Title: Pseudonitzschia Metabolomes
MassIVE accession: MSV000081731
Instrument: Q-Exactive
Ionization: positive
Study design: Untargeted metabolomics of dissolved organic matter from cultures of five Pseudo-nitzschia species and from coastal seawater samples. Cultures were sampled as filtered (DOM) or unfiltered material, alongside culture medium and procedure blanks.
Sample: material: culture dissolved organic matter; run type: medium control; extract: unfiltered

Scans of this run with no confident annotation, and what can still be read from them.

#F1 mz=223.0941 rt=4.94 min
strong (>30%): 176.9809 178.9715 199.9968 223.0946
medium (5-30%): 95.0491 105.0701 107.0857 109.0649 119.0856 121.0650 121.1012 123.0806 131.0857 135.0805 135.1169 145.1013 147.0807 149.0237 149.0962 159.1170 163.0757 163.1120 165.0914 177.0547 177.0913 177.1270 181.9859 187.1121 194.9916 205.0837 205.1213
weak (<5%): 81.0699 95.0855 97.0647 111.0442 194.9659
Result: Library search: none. Formula: undetermined. Fragments with one fitting formula: 123.0806 C8H11O+, 121.1012 C9H13+, 109.0649 C7H9O+, 107.0857 C8H11+, 95.0491 C6H7O+.

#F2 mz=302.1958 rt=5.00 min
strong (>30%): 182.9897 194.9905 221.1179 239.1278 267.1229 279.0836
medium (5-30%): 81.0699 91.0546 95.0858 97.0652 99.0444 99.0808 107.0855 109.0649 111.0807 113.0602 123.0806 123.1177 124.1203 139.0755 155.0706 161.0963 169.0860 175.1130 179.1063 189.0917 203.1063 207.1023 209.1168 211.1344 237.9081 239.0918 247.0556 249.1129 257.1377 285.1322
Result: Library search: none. Formula: undetermined. Fragments with one fitting formula: 155.0706 C8H11O3+, 123.0806 C8H11O+, 113.0602 C6H9O2+, 111.0807 C7H11O+, 109.0649 C7H9O+, 107.0855 C8H11+, 99.0808 C6H11O+, 99.0444 C5H7O2+, 97.0652 C6H9O+, 95.0858 C7H11+, 91.0546 C7H7+, 81.0699 C6H9+.

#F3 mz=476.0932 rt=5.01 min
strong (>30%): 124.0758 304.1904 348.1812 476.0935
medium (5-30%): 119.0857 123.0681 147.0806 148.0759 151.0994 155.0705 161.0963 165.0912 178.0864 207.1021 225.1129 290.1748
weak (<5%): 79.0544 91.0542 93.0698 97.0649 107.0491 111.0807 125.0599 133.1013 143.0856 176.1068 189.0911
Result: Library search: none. Formula: undetermined. Fragments with one fitting formula: 165.0912 C10H13O2+, 155.0705 C8H11O3+, 125.0599 C7H9O2+, 124.0758 C7H10NO+, 119.0857 C9H11+, 111.0807 C7H11O+, 107.0491 C7H7O+, 97.0649 C6H9O+, 79.0544 C6H7+.

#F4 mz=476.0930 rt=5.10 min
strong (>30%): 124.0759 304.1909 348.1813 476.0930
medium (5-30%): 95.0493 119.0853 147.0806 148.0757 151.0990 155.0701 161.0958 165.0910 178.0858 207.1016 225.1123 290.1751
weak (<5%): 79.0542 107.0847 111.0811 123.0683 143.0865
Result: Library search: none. Formula: undetermined. Fragments with one fitting formula: 161.0958 C11H13O+, 155.0701 C8H11O3+, 124.0759 C7H10NO+, 119.0853 C9H11+, 95.0493 C6H7O+.

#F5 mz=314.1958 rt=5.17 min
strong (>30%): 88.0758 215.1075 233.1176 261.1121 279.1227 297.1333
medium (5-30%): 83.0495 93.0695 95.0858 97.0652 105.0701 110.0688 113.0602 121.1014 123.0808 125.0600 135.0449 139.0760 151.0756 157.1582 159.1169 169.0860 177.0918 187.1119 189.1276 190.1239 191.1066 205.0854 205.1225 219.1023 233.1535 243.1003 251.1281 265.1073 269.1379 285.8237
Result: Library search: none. Formula: undetermined. Fragments with one fitting formula: 151.0756 C9H11O2+, 139.0760 C8H11O2+, 125.0600 C7H9O2+, 123.0808 C8H11O+, 121.1014 C9H13+, 113.0602 C6H9O2+, 105.0701 C8H9+, 97.0652 C6H9O+, 95.0858 C7H11+, 93.0695 C7H9+, 88.0758 C4H10NO+, 83.0495 C5H7O+.

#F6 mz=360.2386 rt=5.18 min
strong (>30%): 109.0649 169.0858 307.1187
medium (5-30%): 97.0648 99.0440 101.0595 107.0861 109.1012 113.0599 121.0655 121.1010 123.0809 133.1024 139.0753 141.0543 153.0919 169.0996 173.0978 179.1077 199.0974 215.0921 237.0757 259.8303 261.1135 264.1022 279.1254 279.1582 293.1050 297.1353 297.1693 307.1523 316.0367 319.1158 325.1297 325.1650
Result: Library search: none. Formula: undetermined. Fragments with one fitting formula: 141.0543 C7H9O3+, 123.0809 C8H11O+, 121.1010 C9H13+, 121.0655 C8H9O+, 113.0599 C6H9O2+, 109.1012 C8H13+, 109.0649 C7H9O+, 107.0861 C8H11+, 101.0595 C5H9O2+, 99.0440 C5H7O2+, 97.0648 C6H9O+.

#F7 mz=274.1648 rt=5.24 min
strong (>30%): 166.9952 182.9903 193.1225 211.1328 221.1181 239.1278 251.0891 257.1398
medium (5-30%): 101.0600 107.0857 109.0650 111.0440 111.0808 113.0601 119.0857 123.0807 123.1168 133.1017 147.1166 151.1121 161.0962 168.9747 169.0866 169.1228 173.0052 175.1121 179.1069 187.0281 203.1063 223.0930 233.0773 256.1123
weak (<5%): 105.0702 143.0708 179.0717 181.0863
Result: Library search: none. Formula: undetermined. Fragments with one fitting formula: 169.1228 C10H17O2+, 169.0866 C9H13O3+, 151.1121 C10H15O+, 133.1017 C10H13+, 123.1168 C9H15+, 123.0807 C8H11O+, 113.0601 C6H9O2+, 111.0808 C7H11O+, 111.0440 C6H7O2+, 109.0650 C7H9O+, 107.0857 C8H11+, 101.0600 C5H9O2+.

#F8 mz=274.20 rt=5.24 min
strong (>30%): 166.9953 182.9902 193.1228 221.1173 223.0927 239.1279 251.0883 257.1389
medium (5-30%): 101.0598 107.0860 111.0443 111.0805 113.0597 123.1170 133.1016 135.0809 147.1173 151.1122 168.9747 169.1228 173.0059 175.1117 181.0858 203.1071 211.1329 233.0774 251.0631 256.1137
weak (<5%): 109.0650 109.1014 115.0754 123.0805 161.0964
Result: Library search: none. Formula: undetermined. Fragments with one fitting formula: 169.1228 C10H17O2+, 123.1170 C9H15+, 113.0597 C6H9O2+, 111.0805 C7H11O+, 101.0598 C5H9O2+.

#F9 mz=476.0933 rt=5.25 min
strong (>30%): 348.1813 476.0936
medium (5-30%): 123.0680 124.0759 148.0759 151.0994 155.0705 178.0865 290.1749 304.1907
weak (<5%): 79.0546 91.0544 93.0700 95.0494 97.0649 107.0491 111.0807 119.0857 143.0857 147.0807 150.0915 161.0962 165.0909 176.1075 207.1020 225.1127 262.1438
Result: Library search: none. Formula: undetermined. Fragments with one fitting formula: 155.0705 C8H11O3+, 150.0915 C9H12NO+, 143.0857 C11H11+, 124.0759 C7H10NO+, 119.0857 C9H11+, 107.0491 C7H7O+, 97.0649 C6H9O+, 95.0494 C6H7O+, 91.0544 C7H7+, 79.0546 C6H7+.

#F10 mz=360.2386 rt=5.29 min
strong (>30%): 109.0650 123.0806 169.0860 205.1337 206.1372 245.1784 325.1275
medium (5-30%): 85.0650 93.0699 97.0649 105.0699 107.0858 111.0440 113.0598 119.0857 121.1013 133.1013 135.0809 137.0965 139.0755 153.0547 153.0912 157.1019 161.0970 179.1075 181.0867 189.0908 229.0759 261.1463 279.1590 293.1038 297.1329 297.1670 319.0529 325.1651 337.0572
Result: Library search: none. Formula: undetermined. Fragments with one fitting formula: 157.1019 C12H13+, 153.0912 C9H13O2+, 153.0547 C8H9O3+, 139.0755 C8H11O2+, 137.0965 C9H13O+, 135.0809 C9H11O+, 133.1013 C10H13+, 123.0806 C8H11O+, 121.1013 C9H13+, 119.0857 C9H11+, 113.0598 C6H9O2+, 111.0440 C6H7O2+, 109.0650 C7H9O+, 107.0858 C8H11+, 105.0699 C8H9+, 97.0649 C6H9O+, 93.0699 C7H9+, 85.0650 C5H9O+.

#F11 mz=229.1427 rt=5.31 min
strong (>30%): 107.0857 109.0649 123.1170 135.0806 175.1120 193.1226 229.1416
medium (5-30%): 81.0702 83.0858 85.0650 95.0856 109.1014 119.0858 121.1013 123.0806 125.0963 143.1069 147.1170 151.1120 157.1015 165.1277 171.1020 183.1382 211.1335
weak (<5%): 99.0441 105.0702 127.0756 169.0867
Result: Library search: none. Formula: undetermined. Fragments with one fitting formula: 171.1020 C9H15O3+, 165.1277 C11H17O+, 151.1120 C10H15O+, 143.1069 C8H15O2+, 125.0963 C8H13O+, 123.1170 C9H15+, 123.0806 C8H11O+, 121.1013 C9H13+, 109.1014 C8H13+, 109.0649 C7H9O+, 107.0857 C8H11+, 95.0856 C7H11+, 85.0650 C5H9O+, 83.0858 C6H11+, 81.0702 C6H9+.

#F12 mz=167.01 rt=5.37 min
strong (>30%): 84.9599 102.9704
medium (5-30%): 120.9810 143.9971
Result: Likely calcium adduct ion: CaC3H8N2O2Na+.

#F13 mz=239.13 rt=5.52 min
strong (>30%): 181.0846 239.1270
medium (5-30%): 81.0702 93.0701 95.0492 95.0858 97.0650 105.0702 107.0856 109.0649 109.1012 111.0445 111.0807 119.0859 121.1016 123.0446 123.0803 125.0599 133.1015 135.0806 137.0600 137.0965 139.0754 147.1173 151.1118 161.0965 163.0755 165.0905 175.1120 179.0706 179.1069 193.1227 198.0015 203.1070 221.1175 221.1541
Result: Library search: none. Formula: undetermined. Fragments with one fitting formula: 147.1173 C11H15+, 137.0965 C9H13O+, 137.0600 C8H9O2+, 133.1015 C10H13+, 123.0446 C7H7O2+, 121.1016 C9H13+, 119.0859 C9H11+, 111.0807 C7H11O+, 111.0445 C6H7O2+, 109.1012 C8H13+, 107.0856 C8H11+, 105.0702 C8H9+, 97.0650 C6H9O+, 95.0858 C7H11+, 93.0701 C7H9+, 81.0702 C6H9+.

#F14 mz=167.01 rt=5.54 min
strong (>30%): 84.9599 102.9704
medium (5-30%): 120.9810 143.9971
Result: Likely calcium adduct ion: CaC3H8N2O2Na+.

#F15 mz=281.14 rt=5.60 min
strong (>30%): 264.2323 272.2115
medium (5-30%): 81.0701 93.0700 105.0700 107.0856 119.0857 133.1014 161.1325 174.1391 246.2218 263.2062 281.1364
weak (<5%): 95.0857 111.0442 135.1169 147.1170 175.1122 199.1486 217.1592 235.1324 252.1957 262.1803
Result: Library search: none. Formula: undetermined. Fragments with one fitting formula: 161.1325 C12H17+, 133.1014 C10H13+, 119.0857 C9H11+, 107.0856 C8H11+, 105.0700 C8H9+, 93.0700 C7H9+, 81.0701 C6H9+.
